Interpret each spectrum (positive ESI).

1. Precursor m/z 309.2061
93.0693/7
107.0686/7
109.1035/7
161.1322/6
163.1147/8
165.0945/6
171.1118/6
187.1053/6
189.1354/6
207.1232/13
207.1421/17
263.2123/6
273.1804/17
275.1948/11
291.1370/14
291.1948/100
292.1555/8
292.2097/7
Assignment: Tentative composition C18H29O4+. RT 5.2 min.
Peaks:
93.0693 C7H9+
107.0686 C4H11O3+
161.1322 C12H17+
291.1948 C18H27O3+ (loss of H2O)

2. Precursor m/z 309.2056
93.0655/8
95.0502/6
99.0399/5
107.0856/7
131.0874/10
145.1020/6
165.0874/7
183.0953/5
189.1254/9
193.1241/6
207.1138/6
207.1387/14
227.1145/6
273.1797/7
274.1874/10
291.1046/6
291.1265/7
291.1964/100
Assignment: Tentative composition C18H29O4+. RT 5.2 min.
Peaks:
95.0502 C6H7O+
107.0856 C8H11+
131.0874 C10H11+
145.1020 C11H13+
189.1254 C13H17O+
193.1241 C12H17O2+
207.1387 C13H19O2+
291.1964 C18H27O3+ (loss of H2O)

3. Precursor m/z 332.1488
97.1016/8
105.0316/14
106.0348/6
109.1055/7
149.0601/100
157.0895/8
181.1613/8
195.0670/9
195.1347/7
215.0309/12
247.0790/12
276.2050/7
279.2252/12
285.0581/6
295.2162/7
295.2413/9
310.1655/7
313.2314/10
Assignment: Tentative composition C18H22NO5+. RT 5.3 min.
Peaks:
97.1016 C7H13+
105.0316 C7H5O+
149.0601 C9H9O2+

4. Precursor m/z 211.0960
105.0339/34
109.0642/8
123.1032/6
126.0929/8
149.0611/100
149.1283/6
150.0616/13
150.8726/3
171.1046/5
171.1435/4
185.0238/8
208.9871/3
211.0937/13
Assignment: [M+H]+ of C11H14O4, probably 2-(2-Hydroxyethoxy)ethyl benzoate, O=C(OCCOCCO)c1ccccc1. This scan alone may not settle the call. RT 5.3 min.
Structure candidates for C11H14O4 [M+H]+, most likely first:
2-(2-Hydroxyethoxy)ethyl benzoate, O=C(OCCOCCO)c1ccccc1, p=0.77
none of these, p=0.23
Peaks:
105.0339 C7H5O+ benzoyl
109.0642 C7H9O+
149.0611 C9H9O2+ (loss of C2H6O2)

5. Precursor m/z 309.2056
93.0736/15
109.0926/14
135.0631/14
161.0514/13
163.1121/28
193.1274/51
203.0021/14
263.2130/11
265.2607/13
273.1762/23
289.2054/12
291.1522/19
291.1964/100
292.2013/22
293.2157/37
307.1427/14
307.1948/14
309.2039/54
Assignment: Tentative composition C18H29O4+. This scan alone may not settle the call. Much of the strong signal is not assigned to this ion. RT 5.3 min.

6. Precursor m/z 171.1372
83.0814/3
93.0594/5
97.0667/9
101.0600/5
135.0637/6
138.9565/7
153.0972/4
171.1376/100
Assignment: Tentative composition C10H19O2+. RT 5.3 min.

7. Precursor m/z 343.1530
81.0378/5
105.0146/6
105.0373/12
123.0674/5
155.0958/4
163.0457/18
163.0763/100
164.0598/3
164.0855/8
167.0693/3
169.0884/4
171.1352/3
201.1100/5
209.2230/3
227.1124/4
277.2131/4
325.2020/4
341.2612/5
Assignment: [M+H]+ of C20H22O5, probably Di(propylene glycol) dibenzoate, CC(COCC(C)OC(=O)c1ccccc1)OC(=O)c1ccccc1. This scan alone may not settle the call. RT 5.3 min.
Structure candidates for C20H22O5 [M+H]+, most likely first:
Di(propylene glycol) dibenzoate, CC(COCC(C)OC(=O)c1ccccc1)OC(=O)c1ccccc1, p=0.76
none of these, p=0.24
Peaks:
163.0763 C10H11O2+
201.1100 C10H17O4+

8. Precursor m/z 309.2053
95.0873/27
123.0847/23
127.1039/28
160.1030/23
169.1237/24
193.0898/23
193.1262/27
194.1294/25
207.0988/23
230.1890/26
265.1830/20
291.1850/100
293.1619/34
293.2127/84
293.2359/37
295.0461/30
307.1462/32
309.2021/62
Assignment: Tentative composition C18H29O4+. This scan alone may not settle the call. Much of the strong signal is not assigned to this ion. RT 5.3 min.

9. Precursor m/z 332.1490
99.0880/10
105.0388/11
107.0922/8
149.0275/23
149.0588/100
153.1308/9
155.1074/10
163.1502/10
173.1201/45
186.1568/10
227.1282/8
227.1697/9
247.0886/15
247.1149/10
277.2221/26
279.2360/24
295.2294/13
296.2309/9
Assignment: Likely formula C18H21NO5 ([M+H]+, ion C18H22NO5+). This scan alone may not settle the call. RT 5.3 min.
Peaks:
149.0588 C9H9O2+
155.1074 C9H15O2+
227.1282 C12H19O4+

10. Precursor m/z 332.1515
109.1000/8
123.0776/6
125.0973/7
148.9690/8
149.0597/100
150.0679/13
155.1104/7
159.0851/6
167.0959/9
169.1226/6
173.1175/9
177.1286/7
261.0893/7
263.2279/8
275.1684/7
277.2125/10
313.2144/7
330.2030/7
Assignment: The ion is C18H22NO5+. This scan alone may not settle the call. RT 5.4 min.
Peaks:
109.1000 C8H13+
125.0973 C8H13O+
149.0597 C9H9O2+
169.1226 C10H17O2+
173.1175 C9H17O3+
177.1286 C12H17O+
261.0893 C18H13O2+ (loss of H9NO3)

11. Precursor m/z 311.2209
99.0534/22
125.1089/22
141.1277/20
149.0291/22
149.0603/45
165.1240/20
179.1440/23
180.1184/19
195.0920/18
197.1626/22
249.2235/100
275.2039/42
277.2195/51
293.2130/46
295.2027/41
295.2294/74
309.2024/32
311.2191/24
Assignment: Tentative composition C18H31O4+. Much of the strong signal is not assigned to this ion. RT 5.4 min.

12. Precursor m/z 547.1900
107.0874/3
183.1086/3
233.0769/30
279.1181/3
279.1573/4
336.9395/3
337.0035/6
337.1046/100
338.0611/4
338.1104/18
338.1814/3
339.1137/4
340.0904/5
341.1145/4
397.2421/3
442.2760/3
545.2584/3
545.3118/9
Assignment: Candidate ion formulas, none certain: C26H31N2O11+ (score 0.11, explains 71%). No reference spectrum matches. RT 5.4 min.

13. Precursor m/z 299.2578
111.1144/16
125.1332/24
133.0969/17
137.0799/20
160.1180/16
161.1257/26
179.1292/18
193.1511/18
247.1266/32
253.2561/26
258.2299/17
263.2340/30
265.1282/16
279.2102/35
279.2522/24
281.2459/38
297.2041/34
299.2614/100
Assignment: The ion is C18H35O3+. Much of the strong signal is not assigned to this ion. RT 5.5 min.

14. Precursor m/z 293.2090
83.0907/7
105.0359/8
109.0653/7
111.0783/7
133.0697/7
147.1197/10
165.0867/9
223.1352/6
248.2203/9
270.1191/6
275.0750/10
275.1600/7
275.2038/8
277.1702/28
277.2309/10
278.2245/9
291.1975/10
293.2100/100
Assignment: Tentative composition C18H29O3+. This scan alone may not settle the call. RT 5.5 min.

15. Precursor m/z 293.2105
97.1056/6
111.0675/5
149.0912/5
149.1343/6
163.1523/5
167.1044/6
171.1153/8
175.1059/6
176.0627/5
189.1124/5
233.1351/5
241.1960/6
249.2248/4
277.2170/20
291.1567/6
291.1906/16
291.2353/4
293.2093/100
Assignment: Tentative composition C18H29O3+. This scan alone may not settle the call. RT 5.5 min.

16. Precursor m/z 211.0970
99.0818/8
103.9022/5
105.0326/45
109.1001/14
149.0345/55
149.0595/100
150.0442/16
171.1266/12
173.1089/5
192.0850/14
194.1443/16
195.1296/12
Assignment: [M+H]+ of C11H14O4; best candidate, uncertain: 2-(2-Hydroxyethoxy)ethyl benzoate, O=C(OCCOCCO)c1ccccc1. This scan alone may not settle the call. RT 5.5 min.
Structure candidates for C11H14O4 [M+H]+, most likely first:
2-(2-Hydroxyethoxy)ethyl benzoate, O=C(OCCOCCO)c1ccccc1, p=0.52
2-(1-hydroxyethoxy)ethyl benzoate, CC(O)OCCOC(=O)c1ccccc1, p=0.03
none of these, p=0.45
Peaks:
99.0818 C6H11O+
105.0326 C7H5O+
109.1001 C8H13+
149.0595 C9H9O2+ (loss of C2H6O2)

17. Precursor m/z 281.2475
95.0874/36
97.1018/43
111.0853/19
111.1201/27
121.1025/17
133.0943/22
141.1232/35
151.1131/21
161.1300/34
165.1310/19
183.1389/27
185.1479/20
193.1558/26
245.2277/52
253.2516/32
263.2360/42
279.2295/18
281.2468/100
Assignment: The ion is C18H33O2+. RT 5.6 min.

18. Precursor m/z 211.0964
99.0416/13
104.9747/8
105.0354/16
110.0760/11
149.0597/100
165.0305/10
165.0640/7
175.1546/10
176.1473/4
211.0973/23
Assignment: [M+H]+ of C11H14O4; best candidate, uncertain: 2-(2-Hydroxyethoxy)ethyl benzoate, O=C(OCCOCCO)c1ccccc1. RT 5.6 min.
Structure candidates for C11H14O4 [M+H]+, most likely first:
2-(2-Hydroxyethoxy)ethyl benzoate, O=C(OCCOCCO)c1ccccc1, p=0.65
none of these, p=0.35
Peaks:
149.0597 C9H9O2+ (loss of C2H6O2)
211.0973 C11H15O4+ precursor

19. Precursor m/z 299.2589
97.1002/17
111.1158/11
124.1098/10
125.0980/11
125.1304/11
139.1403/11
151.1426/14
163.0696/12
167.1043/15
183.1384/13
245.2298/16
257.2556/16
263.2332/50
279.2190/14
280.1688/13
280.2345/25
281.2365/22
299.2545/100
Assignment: Tentative composition C18H35O3+. This scan alone may not settle the call. Much of the strong signal is not assigned to this ion. RT 5.6 min.

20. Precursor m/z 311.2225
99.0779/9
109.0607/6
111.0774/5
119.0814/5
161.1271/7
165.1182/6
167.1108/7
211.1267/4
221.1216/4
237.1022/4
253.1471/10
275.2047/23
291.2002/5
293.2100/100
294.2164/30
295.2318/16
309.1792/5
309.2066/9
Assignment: Likely formula C18H30O4 ([M+H]+, ion C18H31O4+). RT 5.6 min.
Peaks:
293.2100 C18H29O3+ (loss of H2O)

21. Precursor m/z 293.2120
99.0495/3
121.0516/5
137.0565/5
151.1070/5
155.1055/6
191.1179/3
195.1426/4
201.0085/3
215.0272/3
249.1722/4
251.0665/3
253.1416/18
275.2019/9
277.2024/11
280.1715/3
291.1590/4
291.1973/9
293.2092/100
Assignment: Tentative composition C18H29O3+. This scan alone may not settle the call. RT 5.6 min.

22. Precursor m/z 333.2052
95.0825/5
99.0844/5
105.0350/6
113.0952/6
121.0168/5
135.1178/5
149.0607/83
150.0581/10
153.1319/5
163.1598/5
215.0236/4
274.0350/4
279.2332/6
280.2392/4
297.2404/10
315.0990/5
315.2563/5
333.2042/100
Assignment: Likely formula C18H30O4 ([M+Na]+, ion C18H30NaO4+). Another ion of the same compound would help confirm this. RT 5.6 min.
Peaks:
105.0350 C7H5O+
113.0952 C7H13O+
135.1178 C10H15+
149.0607 C9H9O2+
333.2042 C18H30NaO4+ precursor

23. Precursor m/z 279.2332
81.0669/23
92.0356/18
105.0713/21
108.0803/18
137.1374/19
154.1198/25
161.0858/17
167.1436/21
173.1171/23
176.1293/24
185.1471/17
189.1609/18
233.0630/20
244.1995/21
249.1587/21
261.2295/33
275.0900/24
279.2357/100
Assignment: Tentative composition C18H31O2+. This scan alone may not settle the call. RT 5.7 min.

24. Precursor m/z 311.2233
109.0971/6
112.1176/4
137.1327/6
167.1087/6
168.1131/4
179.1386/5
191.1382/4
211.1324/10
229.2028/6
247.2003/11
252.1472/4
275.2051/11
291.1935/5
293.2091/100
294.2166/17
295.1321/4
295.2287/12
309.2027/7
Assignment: Likely formula C18H30O4 ([M+H]+, ion C18H31O4+). RT 5.7 min.
Peaks:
137.1327 C10H17+
211.1324 C12H19O3+
293.2091 C18H29O3+ (loss of H2O)

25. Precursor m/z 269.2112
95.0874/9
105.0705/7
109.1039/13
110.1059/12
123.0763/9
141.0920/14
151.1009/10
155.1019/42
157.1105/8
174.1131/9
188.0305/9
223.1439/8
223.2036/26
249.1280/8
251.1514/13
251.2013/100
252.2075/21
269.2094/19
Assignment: Tentative composition C16H29O3+. RT 5.7 min.
Peaks:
105.0705 C8H9+
141.0920 C8H13O2+
223.2036 C15H27O+ (loss of CH2O2)
251.2013 C16H27O2+ (loss of H2O)
269.2094 C16H29O3+ precursor

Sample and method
Source given for the study: environmental samples
Acquired on: maXis
Sample: material: soil swab near human cadaver; method: reverse phase C18, positive ESI, maXis II; setting: semi-arid steppe facility; treatment: cadaver decomposition
Project: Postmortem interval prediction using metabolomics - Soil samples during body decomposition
